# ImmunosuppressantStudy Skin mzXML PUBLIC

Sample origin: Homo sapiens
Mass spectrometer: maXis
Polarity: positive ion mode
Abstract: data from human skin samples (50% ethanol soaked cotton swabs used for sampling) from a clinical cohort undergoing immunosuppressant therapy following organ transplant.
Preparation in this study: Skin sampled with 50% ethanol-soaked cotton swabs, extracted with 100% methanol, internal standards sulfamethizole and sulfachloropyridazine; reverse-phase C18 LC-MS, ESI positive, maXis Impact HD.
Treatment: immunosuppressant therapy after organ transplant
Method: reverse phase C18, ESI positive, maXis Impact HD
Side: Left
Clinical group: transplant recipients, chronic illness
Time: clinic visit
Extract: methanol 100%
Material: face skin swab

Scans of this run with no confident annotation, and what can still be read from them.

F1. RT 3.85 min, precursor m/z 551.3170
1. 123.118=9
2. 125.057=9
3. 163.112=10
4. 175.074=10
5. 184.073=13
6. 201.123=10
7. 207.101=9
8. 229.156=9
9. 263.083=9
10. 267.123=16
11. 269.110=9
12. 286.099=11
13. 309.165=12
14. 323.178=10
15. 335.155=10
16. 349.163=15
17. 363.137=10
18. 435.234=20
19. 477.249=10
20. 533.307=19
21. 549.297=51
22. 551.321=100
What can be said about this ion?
Precursor loses H2O to 533.307. Small ions: 163.112 C11H15O+, 123.118 C9H15+.

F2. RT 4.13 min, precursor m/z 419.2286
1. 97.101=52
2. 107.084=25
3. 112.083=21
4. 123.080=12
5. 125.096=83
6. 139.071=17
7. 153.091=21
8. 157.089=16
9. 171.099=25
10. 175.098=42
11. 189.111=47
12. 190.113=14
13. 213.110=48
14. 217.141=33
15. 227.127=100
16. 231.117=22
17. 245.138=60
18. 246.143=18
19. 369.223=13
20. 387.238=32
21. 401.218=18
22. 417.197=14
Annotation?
Tentative composition C20H35O9+.
Peak formulas, by exact mass: 401.218 = C20H33O8+ (loss of H2O); 245.138 = C12H21O5+ (loss of C8H14O4); 227.127 = C12H19O4+ (loss of C8H16O5); 189.111 = C9H17O4+; 175.098 = C8H15O4+; 153.091 = C9H13O2+; 125.096 = C8H13O+; 123.080 = C8H11O+; 97.101 = C7H13+

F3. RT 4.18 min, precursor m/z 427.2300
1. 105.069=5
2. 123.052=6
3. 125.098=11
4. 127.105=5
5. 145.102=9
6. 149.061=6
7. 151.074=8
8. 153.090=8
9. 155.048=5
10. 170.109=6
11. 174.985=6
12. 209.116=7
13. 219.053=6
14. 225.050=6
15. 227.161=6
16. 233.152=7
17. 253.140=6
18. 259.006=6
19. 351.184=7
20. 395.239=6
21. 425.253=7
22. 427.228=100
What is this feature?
The ion is C20H36NaO8+. This ion alone may not settle the call.

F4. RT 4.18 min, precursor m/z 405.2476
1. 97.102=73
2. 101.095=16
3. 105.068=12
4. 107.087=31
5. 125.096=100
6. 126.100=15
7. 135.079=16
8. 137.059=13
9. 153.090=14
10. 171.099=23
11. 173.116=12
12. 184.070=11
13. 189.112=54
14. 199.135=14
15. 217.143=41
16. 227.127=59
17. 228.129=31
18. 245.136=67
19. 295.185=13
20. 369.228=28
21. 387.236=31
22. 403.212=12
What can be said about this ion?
Tentative composition C20H37O8+.
Peak formulas, by exact mass: 387.236 = C20H35O7+ (loss of H2O); 369.228 = C20H33O6+ (loss of 2 H2O); 227.127 = C12H19O4+ (loss of C8H18O4); 217.143 = C11H21O4+ (loss of C9H16O4); 189.112 = C9H17O4+; 173.116 = C9H17O3+; 137.059 = C8H9O2+; 125.096 = C8H13O+; 107.087 = C8H11+; 97.102 = C7H13+

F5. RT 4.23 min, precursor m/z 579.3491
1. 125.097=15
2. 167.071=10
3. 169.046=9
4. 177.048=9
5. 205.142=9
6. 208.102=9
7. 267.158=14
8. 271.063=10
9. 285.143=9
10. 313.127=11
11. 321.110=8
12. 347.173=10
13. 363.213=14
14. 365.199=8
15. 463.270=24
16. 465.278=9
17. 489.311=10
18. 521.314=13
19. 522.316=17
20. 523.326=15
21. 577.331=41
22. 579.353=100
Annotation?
Small ions: 125.097 C8H13O+.

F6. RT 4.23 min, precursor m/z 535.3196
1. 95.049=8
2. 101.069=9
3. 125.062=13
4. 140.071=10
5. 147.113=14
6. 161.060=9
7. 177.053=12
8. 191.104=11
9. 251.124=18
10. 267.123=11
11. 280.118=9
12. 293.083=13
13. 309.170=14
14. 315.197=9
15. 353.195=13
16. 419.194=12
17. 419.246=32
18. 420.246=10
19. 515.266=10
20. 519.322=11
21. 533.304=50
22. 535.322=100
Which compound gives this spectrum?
Small ions: 147.113 C6H15N2O2+, 140.071 C7H10NO2+.

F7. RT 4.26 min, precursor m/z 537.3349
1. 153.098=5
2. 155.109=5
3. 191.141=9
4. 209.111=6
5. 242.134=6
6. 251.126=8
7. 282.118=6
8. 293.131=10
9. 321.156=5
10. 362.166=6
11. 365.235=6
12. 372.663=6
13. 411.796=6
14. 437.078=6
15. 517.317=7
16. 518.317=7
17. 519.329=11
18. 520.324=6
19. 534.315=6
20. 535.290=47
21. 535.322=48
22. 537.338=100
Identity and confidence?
Unassigned.

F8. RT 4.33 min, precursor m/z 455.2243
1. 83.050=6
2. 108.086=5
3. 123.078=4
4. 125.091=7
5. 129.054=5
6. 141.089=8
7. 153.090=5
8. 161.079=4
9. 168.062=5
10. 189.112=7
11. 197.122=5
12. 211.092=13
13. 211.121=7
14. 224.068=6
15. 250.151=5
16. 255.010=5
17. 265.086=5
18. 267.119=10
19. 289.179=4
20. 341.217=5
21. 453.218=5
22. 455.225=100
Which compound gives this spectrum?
Tentative composition C21H36NaO9+. This scan alone may not settle the call.

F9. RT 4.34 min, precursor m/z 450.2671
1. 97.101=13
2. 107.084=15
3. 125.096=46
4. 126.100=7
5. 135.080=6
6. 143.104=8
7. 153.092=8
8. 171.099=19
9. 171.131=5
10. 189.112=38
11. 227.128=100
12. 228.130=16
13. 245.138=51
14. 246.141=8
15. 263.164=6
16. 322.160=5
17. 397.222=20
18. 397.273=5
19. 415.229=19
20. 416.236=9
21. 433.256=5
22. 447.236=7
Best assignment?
Tentative composition C21H40NO9+.
Peak formulas, by exact mass: 397.222 = C21H33O7+ (loss of 2 H2O + NH3); 245.138 = C12H21O5+; 227.128 = C12H19O4+; 189.112 = C9H17O4+; 153.092 = C9H13O2+; 135.080 = C9H11O+; 125.096 = C8H13O+; 97.101 = C7H13+

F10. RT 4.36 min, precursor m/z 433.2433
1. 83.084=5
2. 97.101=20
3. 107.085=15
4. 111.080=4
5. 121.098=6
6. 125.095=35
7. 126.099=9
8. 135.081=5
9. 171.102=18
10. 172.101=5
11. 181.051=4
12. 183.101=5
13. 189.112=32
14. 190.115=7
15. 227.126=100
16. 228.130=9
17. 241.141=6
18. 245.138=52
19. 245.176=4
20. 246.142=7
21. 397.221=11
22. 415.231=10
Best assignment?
Tentative composition C21H37O9+. This scan alone may not settle the call.
Peak formulas, by exact mass: 415.231 = C21H35O8+ (loss of H2O); 397.221 = C21H33O7+ (loss of 2 H2O); 245.176 = C13H25O4+ (loss of C8H12O5); 245.138 = C12H21O5+ (loss of C9H16O4); 189.112 = C9H17O4+; 183.101 = C10H15O3+; 171.102 = C9H15O3+; 135.081 = C9H11O+; 111.080 = C7H11O+; 107.085 = C8H11+; 97.101 = C7H13+

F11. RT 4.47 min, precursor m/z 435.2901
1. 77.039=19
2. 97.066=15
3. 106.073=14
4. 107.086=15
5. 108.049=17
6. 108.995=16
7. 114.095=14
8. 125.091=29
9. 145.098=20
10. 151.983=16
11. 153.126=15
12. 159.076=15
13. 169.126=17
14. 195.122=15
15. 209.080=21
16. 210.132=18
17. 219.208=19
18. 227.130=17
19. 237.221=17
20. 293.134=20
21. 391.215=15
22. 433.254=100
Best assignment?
Small ions: 159.076 C6H11N2O3+, 107.086 C8H11+, 77.039 C6H5+.

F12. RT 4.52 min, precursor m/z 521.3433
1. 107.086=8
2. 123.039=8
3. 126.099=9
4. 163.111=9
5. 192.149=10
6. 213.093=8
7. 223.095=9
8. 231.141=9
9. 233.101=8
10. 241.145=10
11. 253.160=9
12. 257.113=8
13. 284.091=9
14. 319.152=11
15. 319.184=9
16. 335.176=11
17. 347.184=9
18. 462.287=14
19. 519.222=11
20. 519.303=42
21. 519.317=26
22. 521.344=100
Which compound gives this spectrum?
Small ions: 107.086 C8H11+.

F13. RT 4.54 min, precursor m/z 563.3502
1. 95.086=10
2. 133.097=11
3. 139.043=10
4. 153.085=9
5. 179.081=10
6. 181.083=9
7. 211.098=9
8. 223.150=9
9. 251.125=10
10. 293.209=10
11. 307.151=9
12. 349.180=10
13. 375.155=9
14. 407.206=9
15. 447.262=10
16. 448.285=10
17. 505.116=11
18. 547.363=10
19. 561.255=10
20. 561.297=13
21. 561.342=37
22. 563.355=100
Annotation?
Small ions: 95.086 C7H11+.

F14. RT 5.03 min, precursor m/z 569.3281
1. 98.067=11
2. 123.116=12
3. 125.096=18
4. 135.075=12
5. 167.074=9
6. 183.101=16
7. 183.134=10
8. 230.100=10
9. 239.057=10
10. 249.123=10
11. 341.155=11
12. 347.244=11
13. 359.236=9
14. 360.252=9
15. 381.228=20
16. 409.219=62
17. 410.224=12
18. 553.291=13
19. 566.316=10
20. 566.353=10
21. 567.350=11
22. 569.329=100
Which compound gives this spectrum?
The ion is C28H50NaO10+. This ion alone may not settle the call.

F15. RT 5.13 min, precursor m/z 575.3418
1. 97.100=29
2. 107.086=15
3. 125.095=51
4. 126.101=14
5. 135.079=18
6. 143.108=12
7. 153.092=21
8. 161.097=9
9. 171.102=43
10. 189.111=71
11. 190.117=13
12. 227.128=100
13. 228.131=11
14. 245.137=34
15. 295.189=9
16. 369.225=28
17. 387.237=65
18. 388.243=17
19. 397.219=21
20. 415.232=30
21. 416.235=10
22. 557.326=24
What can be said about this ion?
Tentative composition C29H51O11+.
Peak formulas, by exact mass: 415.232 = C21H35O8+ (loss of C8H16O3); 387.237 = C20H35O7+ (loss of C9H16O4); 369.225 = C20H33O6+; 295.189 = C17H27O4+; 245.137 = C12H21O5+; 227.128 = C12H19O4+; 189.111 = C9H17O4+; 171.102 = C9H15O3+; 161.097 = C11H13O+; 143.108 = C8H15O2+; 107.086 = C8H11+

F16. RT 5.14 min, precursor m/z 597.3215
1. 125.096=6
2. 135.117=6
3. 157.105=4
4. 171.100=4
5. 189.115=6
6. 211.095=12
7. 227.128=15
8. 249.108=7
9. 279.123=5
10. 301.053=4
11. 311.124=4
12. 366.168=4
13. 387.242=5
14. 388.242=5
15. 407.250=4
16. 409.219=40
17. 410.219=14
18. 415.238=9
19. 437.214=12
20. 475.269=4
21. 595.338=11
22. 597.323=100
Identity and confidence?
Tentative composition C29H50NaO11+.
Peak formulas, by exact mass: 597.323 = C29H50NaO11+ precursor; 437.214 = C21H34NaO8+ (loss of C8H16O3); 409.219 = C20H34NaO7+ (loss of C9H16O4); 301.053 = C10H14NaO9+; 279.123 = C15H19O5+; 249.108 = C12H18NaO4+; 227.128 = C12H19O4+; 171.100 = C7H16NaO3+; 135.117 = C10H15+; 125.096 = C8H13O+

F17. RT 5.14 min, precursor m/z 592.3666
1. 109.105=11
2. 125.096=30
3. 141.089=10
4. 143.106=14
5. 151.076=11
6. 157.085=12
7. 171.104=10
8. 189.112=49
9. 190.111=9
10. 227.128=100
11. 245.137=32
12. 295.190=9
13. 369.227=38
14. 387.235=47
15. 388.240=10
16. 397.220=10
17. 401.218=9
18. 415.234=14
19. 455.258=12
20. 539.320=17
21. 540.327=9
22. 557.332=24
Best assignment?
C29H54NO11+; most likely C29H50O11 as [M+NH4]+. No structure assigned.
Peak formulas, by exact mass: 557.332 = C29H49O10+ (loss of H2O + NH3); 539.320 = C29H47O9+ (loss of 2 H2O + NH3); 415.234 = C21H35O8+ (loss of C8H19NO3); 401.218 = C20H33O8+ (loss of C9H21NO3); 369.227 = C20H33O6+; 295.190 = C17H27O4+; 245.137 = C12H21O5+; 227.128 = C12H19O4+; 189.112 = C9H17O4+; 171.104 = C12H13N+•; 157.085 = C8H13O3+; 151.076 = C9H11O2+; 143.106 = C8H15O2+; 125.096 = C8H13O+

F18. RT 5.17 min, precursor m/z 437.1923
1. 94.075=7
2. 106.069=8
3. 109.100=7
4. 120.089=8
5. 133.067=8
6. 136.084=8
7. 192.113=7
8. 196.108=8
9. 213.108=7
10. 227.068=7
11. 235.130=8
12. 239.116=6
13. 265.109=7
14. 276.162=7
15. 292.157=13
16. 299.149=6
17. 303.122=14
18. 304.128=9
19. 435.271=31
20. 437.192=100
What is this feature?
Tentative composition C24H30NaO6+. This scan alone may not settle the call.

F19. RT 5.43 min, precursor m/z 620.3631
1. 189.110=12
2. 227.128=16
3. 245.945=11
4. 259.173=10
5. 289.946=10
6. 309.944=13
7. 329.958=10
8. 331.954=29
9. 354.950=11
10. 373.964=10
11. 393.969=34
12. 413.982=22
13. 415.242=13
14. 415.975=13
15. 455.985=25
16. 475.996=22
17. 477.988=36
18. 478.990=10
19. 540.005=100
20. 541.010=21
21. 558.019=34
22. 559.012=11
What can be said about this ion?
The ion is C30H54NO12+. This scan alone may not settle the call. Much of the strong signal is not assigned to this ion.

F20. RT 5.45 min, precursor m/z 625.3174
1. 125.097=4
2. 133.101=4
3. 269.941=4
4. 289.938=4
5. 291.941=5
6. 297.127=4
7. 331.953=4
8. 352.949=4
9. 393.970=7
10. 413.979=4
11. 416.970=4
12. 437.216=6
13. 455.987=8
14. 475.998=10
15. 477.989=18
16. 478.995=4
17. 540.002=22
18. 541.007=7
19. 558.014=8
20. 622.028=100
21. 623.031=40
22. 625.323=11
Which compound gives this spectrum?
Tentative composition C30H50NaO12+. This ion alone may not settle the call. Much of the strong signal is not assigned to this ion.

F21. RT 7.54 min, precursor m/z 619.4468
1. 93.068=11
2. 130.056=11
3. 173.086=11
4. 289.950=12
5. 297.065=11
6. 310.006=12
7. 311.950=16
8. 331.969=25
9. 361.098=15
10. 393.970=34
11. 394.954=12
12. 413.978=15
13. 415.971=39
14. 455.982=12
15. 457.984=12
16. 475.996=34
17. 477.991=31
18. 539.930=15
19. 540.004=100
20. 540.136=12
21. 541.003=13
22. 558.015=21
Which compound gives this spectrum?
Not annotated.

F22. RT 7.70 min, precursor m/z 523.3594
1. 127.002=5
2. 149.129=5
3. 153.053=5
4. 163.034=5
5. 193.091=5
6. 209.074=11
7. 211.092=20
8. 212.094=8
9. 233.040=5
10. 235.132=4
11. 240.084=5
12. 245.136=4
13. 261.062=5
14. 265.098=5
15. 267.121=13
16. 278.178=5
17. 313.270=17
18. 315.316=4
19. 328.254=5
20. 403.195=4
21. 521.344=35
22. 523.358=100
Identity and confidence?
Tentative composition C28H52NaO7+. This scan alone may not settle the call.
